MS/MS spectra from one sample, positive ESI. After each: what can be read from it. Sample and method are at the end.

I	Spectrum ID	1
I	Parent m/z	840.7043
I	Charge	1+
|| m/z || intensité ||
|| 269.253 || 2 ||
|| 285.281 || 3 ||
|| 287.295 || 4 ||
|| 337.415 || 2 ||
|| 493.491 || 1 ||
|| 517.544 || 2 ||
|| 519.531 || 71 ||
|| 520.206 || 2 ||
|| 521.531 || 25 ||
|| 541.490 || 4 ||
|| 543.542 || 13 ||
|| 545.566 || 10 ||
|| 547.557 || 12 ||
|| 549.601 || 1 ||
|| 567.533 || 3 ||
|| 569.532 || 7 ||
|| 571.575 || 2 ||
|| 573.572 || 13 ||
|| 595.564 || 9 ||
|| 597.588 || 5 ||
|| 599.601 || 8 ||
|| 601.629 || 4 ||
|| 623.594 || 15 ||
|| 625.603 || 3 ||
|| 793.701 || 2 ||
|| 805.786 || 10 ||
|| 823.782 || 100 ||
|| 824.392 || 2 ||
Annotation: Tentative composition C53H94NO6+. This scan alone may not settle the call. Elutes at 1565 s.

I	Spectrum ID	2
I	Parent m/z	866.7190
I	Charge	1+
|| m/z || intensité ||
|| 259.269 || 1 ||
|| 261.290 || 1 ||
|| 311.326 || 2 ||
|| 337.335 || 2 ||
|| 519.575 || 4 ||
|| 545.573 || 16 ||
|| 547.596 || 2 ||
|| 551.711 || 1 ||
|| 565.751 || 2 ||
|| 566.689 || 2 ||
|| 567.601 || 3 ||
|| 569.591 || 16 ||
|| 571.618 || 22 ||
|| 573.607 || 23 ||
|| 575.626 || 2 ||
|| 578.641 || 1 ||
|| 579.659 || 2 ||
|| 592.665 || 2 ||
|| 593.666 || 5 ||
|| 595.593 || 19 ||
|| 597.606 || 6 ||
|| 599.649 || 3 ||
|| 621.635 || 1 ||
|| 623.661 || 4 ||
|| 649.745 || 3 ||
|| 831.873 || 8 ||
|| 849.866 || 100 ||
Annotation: Tentative composition C55H96NO6+. Some main peaks are unassigned, so the spectrum may be mixed. Elutes at 1563 s.

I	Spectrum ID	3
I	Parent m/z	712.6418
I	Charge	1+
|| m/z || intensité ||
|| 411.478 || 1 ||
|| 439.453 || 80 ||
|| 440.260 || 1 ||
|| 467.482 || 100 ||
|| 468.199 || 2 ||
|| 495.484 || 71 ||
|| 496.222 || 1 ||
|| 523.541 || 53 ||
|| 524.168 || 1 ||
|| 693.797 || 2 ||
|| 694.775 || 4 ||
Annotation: Ion C43H86NO6+, likely [M+NH4]+ of C43H82O6; structure open. Elutes at 1558 s.
Fragment ions: 467.482 = C31H63O2+; 523.541 = C35H71O2+

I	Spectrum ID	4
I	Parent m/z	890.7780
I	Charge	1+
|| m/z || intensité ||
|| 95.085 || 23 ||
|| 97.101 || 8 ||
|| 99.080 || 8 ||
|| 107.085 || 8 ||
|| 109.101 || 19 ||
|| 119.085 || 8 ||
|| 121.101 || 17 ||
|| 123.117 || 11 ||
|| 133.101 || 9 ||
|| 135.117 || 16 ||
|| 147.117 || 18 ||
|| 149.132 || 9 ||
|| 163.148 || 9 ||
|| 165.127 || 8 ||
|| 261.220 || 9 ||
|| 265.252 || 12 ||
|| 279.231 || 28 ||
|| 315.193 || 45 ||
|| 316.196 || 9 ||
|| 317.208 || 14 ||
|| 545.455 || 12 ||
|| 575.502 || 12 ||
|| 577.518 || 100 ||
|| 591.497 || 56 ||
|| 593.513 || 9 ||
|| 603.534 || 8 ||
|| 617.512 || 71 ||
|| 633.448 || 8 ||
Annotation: Tentative composition C55H104NO7+. Elutes at 1555 s.
Fragment ions: 95.085 = C7H11+; 97.101 = C7H13+; 99.080 = C6H11O+; 107.085 = C8H11+; 109.101 = C8H13+; 119.085 = C9H11+; 121.101 = C9H13+; 123.117 = C9H15+; 133.101 = C10H13+; 135.117 = C10H15+; 147.117 = C11H15+; 149.132 = C11H17+; 163.148 = C12H19+; 165.127 = C11H17O+; 261.220 = C18H29O+; 265.252 = C18H33O+; 279.231 = C18H31O2+; 545.455 = C35H61O4+; 575.502 = C37H67O4+; 577.518 = C37H69O4+; 591.497 = C37H67O5+; 593.513 = C37H69O5+; 603.534 = C39H71O4+; 617.512 = C39H69O5+

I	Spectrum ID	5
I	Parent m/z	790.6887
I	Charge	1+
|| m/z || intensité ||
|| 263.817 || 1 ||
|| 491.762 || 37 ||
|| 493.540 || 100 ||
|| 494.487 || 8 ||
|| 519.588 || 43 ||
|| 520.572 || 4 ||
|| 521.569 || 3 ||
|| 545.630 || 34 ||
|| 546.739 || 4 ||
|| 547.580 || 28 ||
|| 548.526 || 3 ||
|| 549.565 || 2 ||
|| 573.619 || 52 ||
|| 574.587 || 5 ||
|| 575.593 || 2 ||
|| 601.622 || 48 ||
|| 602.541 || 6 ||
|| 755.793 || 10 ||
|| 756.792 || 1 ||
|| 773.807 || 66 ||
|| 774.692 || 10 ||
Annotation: The ion is C49H92NO6+. This scan alone may not settle the call. Elutes at 1566 s.

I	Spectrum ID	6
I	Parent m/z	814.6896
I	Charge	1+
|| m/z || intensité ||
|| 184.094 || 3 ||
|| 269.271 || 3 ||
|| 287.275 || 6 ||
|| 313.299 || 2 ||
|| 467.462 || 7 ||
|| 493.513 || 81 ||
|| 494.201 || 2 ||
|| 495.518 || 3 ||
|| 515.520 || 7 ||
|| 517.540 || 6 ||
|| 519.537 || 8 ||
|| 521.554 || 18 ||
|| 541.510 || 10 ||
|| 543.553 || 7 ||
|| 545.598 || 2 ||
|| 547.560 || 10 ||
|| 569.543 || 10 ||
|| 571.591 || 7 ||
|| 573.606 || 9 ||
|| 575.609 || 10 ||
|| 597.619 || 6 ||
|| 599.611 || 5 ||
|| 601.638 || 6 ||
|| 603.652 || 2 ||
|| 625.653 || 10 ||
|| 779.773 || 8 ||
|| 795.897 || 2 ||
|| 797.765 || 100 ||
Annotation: Tentative composition C51H92NO6+. This scan alone may not settle the call. Some main peaks are unassigned, so the spectrum may be mixed. Elutes at 1559 s.

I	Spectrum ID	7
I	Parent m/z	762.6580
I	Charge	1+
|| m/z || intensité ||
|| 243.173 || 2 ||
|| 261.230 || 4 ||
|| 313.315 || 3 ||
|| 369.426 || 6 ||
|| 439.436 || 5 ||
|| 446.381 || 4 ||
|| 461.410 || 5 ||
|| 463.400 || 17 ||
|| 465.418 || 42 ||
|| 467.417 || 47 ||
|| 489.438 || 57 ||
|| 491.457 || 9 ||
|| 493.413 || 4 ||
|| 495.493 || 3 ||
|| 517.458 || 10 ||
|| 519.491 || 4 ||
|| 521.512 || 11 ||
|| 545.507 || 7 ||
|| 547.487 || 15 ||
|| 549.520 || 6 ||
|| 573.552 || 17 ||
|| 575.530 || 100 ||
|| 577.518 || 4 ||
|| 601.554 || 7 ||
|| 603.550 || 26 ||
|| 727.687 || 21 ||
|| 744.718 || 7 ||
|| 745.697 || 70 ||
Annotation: Tentative composition C47H88NO6+. Elutes at 1545 s.

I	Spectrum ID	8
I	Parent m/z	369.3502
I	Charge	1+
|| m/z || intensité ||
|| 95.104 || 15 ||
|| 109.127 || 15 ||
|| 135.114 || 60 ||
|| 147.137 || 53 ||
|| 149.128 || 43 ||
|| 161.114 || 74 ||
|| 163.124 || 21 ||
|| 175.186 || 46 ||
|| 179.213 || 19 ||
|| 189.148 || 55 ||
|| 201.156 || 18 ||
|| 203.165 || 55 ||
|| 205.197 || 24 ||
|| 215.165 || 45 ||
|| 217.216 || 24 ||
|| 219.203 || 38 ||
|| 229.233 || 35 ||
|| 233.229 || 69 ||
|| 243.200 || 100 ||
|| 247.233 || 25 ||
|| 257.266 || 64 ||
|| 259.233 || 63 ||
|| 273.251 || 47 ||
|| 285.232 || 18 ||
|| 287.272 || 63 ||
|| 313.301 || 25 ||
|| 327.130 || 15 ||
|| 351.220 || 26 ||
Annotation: Tentative composition C27H45+. This scan alone may not settle the call. Some main peaks are unassigned, so the spectrum may be mixed. Elutes at 1548 s.

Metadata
Organism or sample type: Homo sapiens
Instrument: LTQ Velos ETD
Study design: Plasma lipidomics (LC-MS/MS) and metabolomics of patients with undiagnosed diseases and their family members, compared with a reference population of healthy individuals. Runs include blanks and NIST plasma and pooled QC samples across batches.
Sample metadata: method: LC-MS/MS lipidomics, positive mode; material: blood plasma
Title: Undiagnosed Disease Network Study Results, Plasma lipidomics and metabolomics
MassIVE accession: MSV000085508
